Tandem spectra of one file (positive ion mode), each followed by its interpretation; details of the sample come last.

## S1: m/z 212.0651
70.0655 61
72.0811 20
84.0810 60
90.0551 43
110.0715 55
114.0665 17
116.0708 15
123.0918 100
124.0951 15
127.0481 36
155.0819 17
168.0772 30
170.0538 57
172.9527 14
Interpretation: Mass differences fit C2H2O to 170.0538. Small ions: 116.0708 C5H10NO2+, 90.0551 C3H8NO2+, 70.0655 C4H8N+. RT = 18 s

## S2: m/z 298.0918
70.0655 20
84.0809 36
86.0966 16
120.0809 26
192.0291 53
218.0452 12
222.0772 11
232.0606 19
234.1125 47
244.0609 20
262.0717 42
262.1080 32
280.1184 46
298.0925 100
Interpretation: C13H16NO7+; most likely C13H15NO7 as [M+H]+. No structure assigned. This scan alone may not settle the call. RT = 35 s.
Peaks:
  298.0925: precursor
  262.0717: C13H12NO5+ (loss of 2 H2O)
  244.0609: C13H10NO4+ (loss of 3 H2O)
  232.0606: C12H10NO4+ (loss of CH6O3)
  222.0772: C11H12NO4+ (loss of C2H4O3)
  218.0452: C11H8NO4+ (loss of C2H8O3)
  192.0291: C9H6NO4+
  120.0809: C8H10N+
  86.0966: C5H12N+
  84.0809: C5H10N+
  70.0655: C4H8N+

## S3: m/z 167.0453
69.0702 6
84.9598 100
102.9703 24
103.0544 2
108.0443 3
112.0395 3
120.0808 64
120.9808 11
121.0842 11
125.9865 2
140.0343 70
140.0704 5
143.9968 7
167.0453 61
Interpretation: C7H7N2O3+; most likely C7H6N2O3 as [M+H]+. No structure assigned. Some main peaks are unassigned, so the spectrum may be mixed. RT = 38 s

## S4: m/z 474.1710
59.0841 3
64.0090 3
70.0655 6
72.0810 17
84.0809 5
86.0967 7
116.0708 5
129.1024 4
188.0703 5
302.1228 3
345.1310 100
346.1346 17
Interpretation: Tentatively Folinic acid, Nc1nc(=O)c2c([nH]1)NCC(CNc1ccc(C(=O)NC(CCC(=O)O)C(=O)O)cc1)N2C=O (C20H23N7O7, [M+H]+). RT = 47 s.
Chance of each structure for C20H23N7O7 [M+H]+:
  Folinic acid, Nc1nc(=O)c2c([nH]1)NCC(CNc1ccc(C(=O)NC(CCC(=O)O)C(=O)O)cc1)N2C=O (0.59)
  CN1C(=O)c2nc(N)nc(=O)n2CC1CNc1ccc(C(=O)NC(CCC(=O)O)C(=O)O)cc1 (0.09)
  Nc1nc(O)c2c(n1)NC(CNc1ccc(C(=O)NC(CCC(=O)O)C(=O)O)cc1)CN2C=O (0.08)
  10-Formyltetrahydrofolate, Nc1nc2c(c(=O)[nH]1)NC(CN(C=O)c1ccc(C(=O)NC(CCC(=O)O)C(=O)O)cc1)CN2 (0.07)
  none of these (0.17)
Peaks:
  345.1310: C15H17N6O4+
  188.0703: C11H10NO2+
  116.0708: C5H10NO2+
  86.0967: C5H12N+
  84.0809: C5H10N+
  72.0810: C4H10N+
  70.0655: C4H8N+

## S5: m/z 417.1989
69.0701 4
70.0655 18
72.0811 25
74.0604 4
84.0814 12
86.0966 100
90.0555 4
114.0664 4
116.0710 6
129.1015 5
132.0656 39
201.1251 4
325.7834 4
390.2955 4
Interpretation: C17H29N4O8+; most likely C17H28N4O8 as [M+H]+. No structure assigned. RT = 52 s.
Peaks:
  132.0656: C5H10NO3+
  129.1015: C6H13N2O+
  116.0710: C5H10NO2+
  114.0664: C4H8N3O+
  86.0966: C5H12N+
  84.0814: C5H10N+
  72.0811: C4H10N+
  70.0655: C4H8N+

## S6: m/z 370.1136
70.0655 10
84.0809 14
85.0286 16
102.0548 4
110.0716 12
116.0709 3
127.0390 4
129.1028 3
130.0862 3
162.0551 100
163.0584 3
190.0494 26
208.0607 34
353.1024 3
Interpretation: C16H20NO9+; most likely C16H19NO9 as [M+H]+. No structure assigned. RT = 71 s.
Peaks:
  208.0607: C10H10NO4+
  190.0494: C10H8NO3+
  162.0551: C9H8NO2+
  127.0390: C6H7O3+
  85.0286: C4H5O2+
  84.0809: C5H10N+
  70.0655: C4H8N+

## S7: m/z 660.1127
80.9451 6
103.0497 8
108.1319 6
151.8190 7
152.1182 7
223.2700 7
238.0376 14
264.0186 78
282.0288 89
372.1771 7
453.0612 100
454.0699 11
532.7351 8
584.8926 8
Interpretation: Small ions: 152.1182 C8H14N3+, 103.0497 C3H7N2O2+. RT = 93 s

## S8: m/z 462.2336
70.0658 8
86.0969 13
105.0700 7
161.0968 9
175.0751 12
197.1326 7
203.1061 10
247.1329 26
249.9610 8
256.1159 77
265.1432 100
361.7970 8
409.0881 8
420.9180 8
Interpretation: C21H36NO10+; most likely C21H32O10 as [M+NH4]+. No structure assigned. RT = 95 s.
Peaks:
  265.1432: C15H21O4+
  247.1329: C15H19O3+
  203.1061: C13H15O2+
  197.1326: C15H17+
  175.0751: C11H11O2+
  161.0968: C11H13O+
  105.0700: C8H9+

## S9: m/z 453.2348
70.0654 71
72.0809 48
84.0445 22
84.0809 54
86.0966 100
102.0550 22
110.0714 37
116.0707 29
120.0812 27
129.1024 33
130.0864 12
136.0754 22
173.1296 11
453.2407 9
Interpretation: Ion formula probably C21H33N4O7+. Another ion of the same compound would help confirm this. RT = 139 s.
Peaks:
  136.0754: C8H10NO+
  130.0864: C6H12NO2+
  129.1024: C6H13N2O+
  120.0812: C8H10N+
  116.0707: C5H10NO2+
  110.0714: C5H8N3+
  102.0550: C4H8NO2+
  86.0966: C5H12N+
  84.0809: C5H10N+
  84.0445: C4H6NO+
  72.0809: C4H10N+
  70.0654: C4H8N+

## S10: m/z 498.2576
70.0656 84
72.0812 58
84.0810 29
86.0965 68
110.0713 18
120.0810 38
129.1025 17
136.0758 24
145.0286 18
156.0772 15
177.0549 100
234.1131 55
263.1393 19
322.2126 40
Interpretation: [M+H]+ of C27H35N3O6; a weak lead is COc1cc(C=CC(=O)NCCCCN(CCCN)C(=O)C=Cc2ccc(O)c(OC)c2)ccc1O or something close to it. RT = 186 s.
Chance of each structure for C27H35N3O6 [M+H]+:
  Di-feruloyl-spermidine, COc1cc(C=CC(=O)NCCCCNCCCNC(=O)C=Cc2ccc(O)c(OC)c2)ccc1O (0.12)
  COc1cc(C=CC(=O)NCCCN(CCCCN)C(=O)C=Cc2ccc(O)c(OC)c2)ccc1O (0.05)
  COc1cc(C=CC(=O)NCCCCN(CCCN)C(=O)C=Cc2ccc(O)c(OC)c2)ccc1O (0.04)
  none of these (0.79)
Peaks:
  322.2126: C17H28N3O3+
  263.1393: C14H19N2O3+
  234.1131: C13H16NO3+
  177.0549: C10H9O3+
  156.0772: C6H10N3O2+
  145.0286: C9H5O2+
  136.0758: C8H10NO+
  129.1025: C6H13N2O+
  120.0810: C8H10N+
  110.0713: C5H8N3+
  86.0965: C5H12N+
  84.0810: C5H10N+
  72.0812: C4H10N+
  70.0656: C4H8N+

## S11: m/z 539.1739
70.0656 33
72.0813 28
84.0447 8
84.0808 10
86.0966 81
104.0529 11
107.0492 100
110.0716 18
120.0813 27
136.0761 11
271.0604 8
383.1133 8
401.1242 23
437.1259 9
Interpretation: Small ions: 136.0761 C8H10NO+, 120.0813 C8H10N+, 107.0492 C7H7O+, 86.0966 C5H12N+, 84.0808 C5H10N+, 84.0447 C4H6NO+, 72.0813 C4H10N+, 70.0656 C4H8N+. RT = 211 s

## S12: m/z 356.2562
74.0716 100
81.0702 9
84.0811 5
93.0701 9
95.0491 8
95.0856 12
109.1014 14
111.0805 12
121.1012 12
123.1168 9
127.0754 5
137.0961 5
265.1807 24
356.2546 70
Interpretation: Ion formula probably C18H34N3O4+. This scan alone may not settle the call. RT = 220 s.
Peaks:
  356.2546: precursor
  265.1807: C16H25O3+ (loss of C2H9N3O)
  137.0961: C9H13O+
  127.0754: C7H11O2+
  123.1168: C9H15+
  121.1012: C9H13+
  111.0805: C7H11O+
  109.1014: C8H13+
  95.0856: C7H11+
  95.0491: C6H7O+
  93.0701: C7H9+
  84.0811: C5H10N+
  81.0702: C6H9+

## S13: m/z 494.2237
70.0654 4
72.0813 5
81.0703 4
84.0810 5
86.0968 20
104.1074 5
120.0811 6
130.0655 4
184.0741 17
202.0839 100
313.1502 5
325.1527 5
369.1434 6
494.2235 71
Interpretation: Ion formula probably C25H33N3NaO6+. Another ion of the same compound would help confirm this. RT = 227 s.
Peaks:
  494.2235: precursor
  325.1527: C17H22N2NaO3+
  202.0839: C10H13NNaO2+
  184.0741: C10H11NNaO+
  130.0655: C9H8N+
  120.0811: C8H10N+
  104.1074: C5H14NO+
  86.0968: C5H12N+
  84.0810: C5H10N+
  72.0813: C4H10N+
  70.0654: C4H8N+

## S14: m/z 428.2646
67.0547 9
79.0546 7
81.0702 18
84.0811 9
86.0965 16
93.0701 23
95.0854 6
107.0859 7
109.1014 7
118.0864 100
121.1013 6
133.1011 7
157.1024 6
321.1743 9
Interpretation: Composition C22H38NO7+; not identified further. This scan alone may not settle the call. RT = 233 s.
Peaks:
  133.1011: C10H13+
  121.1013: C9H13+
  109.1014: C8H13+
  107.0859: C8H11+
  95.0854: C7H11+
  93.0701: C7H9+
  81.0702: C6H9+
  79.0546: C6H7+
  67.0547: C5H7+

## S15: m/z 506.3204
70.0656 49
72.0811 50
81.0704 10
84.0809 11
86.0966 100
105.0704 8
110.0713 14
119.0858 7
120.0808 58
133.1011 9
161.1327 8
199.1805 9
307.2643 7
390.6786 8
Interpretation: Small ions: 161.1327 C12H17+, 133.1011 C10H13+, 120.0808 C8H10N+, 119.0858 C9H11+, 110.0713 C5H8N3+, 105.0704 C8H9+, 86.0966 C5H12N+, 84.0809 C5H10N+, 81.0704 C6H9+, 72.0811 C4H10N+, 70.0656 C4H8N+. RT = 238 s
